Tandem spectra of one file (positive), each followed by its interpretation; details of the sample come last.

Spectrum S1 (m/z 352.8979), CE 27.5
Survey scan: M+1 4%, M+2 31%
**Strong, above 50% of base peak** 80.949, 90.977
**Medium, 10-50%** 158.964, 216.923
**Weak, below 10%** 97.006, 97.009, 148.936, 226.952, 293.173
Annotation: Reads as inorganic or metal-containing ion. Eluted at 12.2 min.

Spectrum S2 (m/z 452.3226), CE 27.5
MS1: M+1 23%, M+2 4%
**Strong, above 50% of base peak** 89.060 [C4H9O2+], 133.086 [C6H13O3+], 145.123 [C8H17O2+ from *CCOCCOCCCC], 155.071 [C8H11O3+], 163.133 [C8H19O3+ from *OCCOCCOCCCC]
**Medium, 10-50%** 57.071 [C4H9+ from *CCCC], 97.007, 101.097 [C6H13O+ from *CCOCCCC], 107.071 [C4H11O3+], 149.118 [C7H17O3+], 157.086 [C8H13O3+], 173.081 [C8H13O4+], 217.108 [C10H17O5+], 239.149, 255.160, 261.134, 317.197
**Weak, below 10%** 111.045 [C6H7O2+], 120.004, 177.113 [C8H17O4+], 201.890, 273.170, 313.829, 335.369, 393.445
Annotation: Likely Bis[2-(2-butoxyethoxy)ethyl] hexandioate, CCCCOCCOCCOC(=O)CCCCC(=O)OCCOCCOCCCC (C22H42O8, [M+NH4]+). Eluted at 12.2 min.
Chance of each structure for C22H42O8 [M+NH4]+: 72% Bis[2-(2-butoxyethoxy)ethyl] hexandioate, CCCCOCCOCCOC(=O)CCCCC(=O)OCCOCCOCCCC | 28% other

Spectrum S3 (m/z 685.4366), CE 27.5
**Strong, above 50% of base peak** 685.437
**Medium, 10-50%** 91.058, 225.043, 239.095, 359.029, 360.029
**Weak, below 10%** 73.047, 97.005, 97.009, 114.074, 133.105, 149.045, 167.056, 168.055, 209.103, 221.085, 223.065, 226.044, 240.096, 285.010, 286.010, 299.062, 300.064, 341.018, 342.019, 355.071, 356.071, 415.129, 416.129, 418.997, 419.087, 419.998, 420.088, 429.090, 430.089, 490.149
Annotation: Composition C42H63NaO4P+; not identified further. Another ion of the same compound would help confirm this. The spectrum may be mixed. Eluted at 12.2 min.

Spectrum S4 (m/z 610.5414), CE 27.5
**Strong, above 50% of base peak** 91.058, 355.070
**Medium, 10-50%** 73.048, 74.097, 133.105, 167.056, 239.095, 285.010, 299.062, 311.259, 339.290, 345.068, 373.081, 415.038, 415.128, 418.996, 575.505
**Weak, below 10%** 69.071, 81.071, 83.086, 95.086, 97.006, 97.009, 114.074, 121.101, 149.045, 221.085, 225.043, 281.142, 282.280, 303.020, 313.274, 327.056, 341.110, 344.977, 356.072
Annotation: Reads as siloxane background ion. The spectrum may be mixed. Eluted at 12.2 min.

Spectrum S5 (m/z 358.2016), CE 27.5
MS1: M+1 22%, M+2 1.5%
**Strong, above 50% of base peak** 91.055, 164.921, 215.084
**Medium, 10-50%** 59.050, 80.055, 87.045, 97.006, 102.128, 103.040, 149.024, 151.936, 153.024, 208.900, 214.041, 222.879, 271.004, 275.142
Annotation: Best ion formula, uncertain: C21H28NO4+. This spectrum alone may not be enough to confirm it. Eluted at 12.2 min.

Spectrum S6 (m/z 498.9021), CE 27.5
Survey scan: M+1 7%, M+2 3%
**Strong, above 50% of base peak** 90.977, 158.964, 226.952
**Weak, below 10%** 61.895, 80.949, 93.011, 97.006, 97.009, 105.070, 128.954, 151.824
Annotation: Probably not a sample metabolite as such: salt cluster ion, C7H3O10F6Na6+. Eluted at 12.2 min.

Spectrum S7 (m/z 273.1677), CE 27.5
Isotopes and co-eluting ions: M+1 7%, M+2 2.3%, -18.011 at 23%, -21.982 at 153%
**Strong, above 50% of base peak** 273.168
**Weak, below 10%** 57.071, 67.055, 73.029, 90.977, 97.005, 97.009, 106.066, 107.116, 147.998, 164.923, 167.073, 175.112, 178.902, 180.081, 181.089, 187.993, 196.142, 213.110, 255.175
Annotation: Composition C12H26NaO5+; not identified further. Another ion of the same compound would help confirm this. Eluted at 12.2 min.

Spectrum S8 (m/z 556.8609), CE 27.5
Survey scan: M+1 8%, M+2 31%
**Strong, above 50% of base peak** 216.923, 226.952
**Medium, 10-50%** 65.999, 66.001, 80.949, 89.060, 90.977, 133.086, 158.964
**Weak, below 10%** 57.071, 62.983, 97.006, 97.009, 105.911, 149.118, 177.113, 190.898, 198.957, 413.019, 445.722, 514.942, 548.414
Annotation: Reads as inorganic or metal-containing ion. Eluted at 12.2 min.

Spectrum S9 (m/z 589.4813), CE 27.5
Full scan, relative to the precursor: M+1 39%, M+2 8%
**Strong, above 50% of base peak** 589.482 [C35H66NaO5+ (precursor)]
**Weak, below 10%** 86.880, 97.006, 97.009, 232.908, 311.259 [C19H35O3+], 313.274 [C19H37O3+], 333.242 [C19H34NaO3+], 396.071, 435.094, 520.666
Annotation: Likely formula C35H66O5 ([M+Na]+, ion C35H66NaO5+). Class: Glycerolipids. Eluted at 12.2 min.

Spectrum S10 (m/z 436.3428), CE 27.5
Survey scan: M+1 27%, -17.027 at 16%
**Strong, above 50% of base peak** 149.024 [C8H5O3+]
**Medium, 10-50%** 57.071 [C4H9+], 71.086 [C5H11+], 96.922, 97.008, 164.921, 167.034 [C8H7O4+], 191.071 [C11H11O3+], 209.081 [C11H13O4+], 232.908
**Weak, below 10%** 74.097, 76.050, 77.067, 80.949, 84.028, 89.060, 97.961, 106.951, 132.170, 223.114, 226.255, 249.058, 255.908, 300.898, 306.901, 393.372, 420.407
Annotation: [M+NH4]+ of C26H42O4; a weak lead is Diisononyl phthalate, CC(C)CCCCCCOC(=O)c1ccccc1C(=O)OCCCCCCC(C)C or something close to it. Class: Benzene and substituted derivatives. Eluted at 12.2 min.
Chance of each structure for C26H42O4 [M+NH4]+: 27% Diisononyl phthalate, CC(C)CCCCCCOC(=O)c1ccccc1C(=O)OCCCCCCC(C)C | 3% 3-O-pentadecyl 1-O-propyl benzene-1,3-dicarboxylate, CCCCCCCCCCCCCCCOC(=O)c1cccc(C(=O)OCCC)c1 | 3% Dinonyl phthalate, CCCCCCCCCOC(=O)c1ccccc1C(=O)OCCCCCCCCC | 3% Octyl decyl phthalate, CCCCCCCCCCOC(=O)c1ccccc1C(=O)OCCCCCCCC | 64% other

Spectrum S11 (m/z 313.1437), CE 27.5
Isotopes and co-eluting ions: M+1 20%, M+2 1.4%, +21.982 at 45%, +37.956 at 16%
**Strong, above 50% of base peak** 91.055 [C7H7+]
**Medium, 10-50%** 149.024 [C8H5O3+], 159.021, 215.084
**Weak, below 10%** 57.071 [C4H9+], 59.050, 97.008, 191.070, 209.081 [C11H13O4+], 219.078, 275.141
Annotation: [M+H]+ of C19H20O4; probably Benzyl butyl phthalate, CCCCOC(=O)c1ccccc1C(=O)OCc1ccccc1 or a near isomer. Class: Benzene and substituted derivatives. Eluted at 12.2 min.
Chance of each structure for C19H20O4 [M+H]+: 83% Benzyl butyl phthalate, CCCCOC(=O)c1ccccc1C(=O)OCc1ccccc1 | 17% other

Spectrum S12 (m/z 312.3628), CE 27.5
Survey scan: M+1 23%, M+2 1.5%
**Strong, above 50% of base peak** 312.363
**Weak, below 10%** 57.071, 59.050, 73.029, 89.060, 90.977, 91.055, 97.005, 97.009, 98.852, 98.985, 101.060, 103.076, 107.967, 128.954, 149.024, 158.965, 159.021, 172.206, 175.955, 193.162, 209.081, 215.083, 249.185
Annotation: Best ion formula, uncertain: C21H46N+. This spectrum alone may not be enough to confirm it. Eluted at 12.2 min.

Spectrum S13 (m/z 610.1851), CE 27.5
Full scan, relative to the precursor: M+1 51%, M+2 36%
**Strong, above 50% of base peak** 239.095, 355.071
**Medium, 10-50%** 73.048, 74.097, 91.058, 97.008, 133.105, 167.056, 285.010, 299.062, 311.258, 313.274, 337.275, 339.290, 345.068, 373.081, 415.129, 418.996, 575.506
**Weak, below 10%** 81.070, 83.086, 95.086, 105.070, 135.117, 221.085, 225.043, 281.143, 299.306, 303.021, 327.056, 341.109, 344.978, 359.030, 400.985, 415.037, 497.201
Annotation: Reads as siloxane background ion. Eluted at 12.2 min.

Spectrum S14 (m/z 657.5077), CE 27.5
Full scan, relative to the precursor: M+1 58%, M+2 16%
**Strong, above 50% of base peak** 657.508 [C39H70NaO6+ (precursor)]
**Medium, 10-50%** 97.007, 99.081 [C6H11O+], 381.301, 403.283 [C23H40NaO4+], 409.332 [C25H45O4+], 431.313, 519.443 [C33H59O4+], 541.423 [C33H58NaO4+]
**Weak, below 10%** 67.055 [C5H7+], 69.940, 71.086 [C5H11+], 73.055, 73.056, 81.071 [C6H9+], 83.086 [C6H11+], 88.067, 90.977, 95.086 [C7H11+], 107.086 [C8H11+], 109.102 [C8H13+], 121.102 [C9H13+], 123.117 [C9H15+], 135.117 [C10H15+], 137.133 [C10H17+], 153.049, 200.162, 237.222 [C16H29O+], 271.137, 360.036, 520.859, 550.397, 589.481 [C35H66NaO5+], 627.996
Annotation: Best ion formula, uncertain: C39H70NaO6+. Eluted at 12.2 min.

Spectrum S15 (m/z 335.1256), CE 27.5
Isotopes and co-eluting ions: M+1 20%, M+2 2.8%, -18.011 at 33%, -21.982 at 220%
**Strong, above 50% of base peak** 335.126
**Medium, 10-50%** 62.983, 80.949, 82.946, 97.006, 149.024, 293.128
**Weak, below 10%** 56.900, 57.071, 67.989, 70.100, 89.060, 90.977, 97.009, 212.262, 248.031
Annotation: Composition C19H20NaO4+; not identified further. Another ion of the same compound would help confirm this. Eluted at 12.2 min.

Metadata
Organism or sample type: Homo sapiens
MS platform: Thermo Q Exactive Orbitrap
Study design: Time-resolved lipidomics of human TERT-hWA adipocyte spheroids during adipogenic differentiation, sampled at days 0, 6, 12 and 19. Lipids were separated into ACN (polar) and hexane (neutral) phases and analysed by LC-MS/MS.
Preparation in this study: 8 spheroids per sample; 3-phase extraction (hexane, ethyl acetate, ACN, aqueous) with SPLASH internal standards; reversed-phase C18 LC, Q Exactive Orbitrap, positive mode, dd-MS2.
Treatment: adipogenic differentiation cocktail
Time: day 19
Method: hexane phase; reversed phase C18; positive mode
Extract: hexane phase
Material: Adipocyte spheroids
Strain: TERT-hWA
Project: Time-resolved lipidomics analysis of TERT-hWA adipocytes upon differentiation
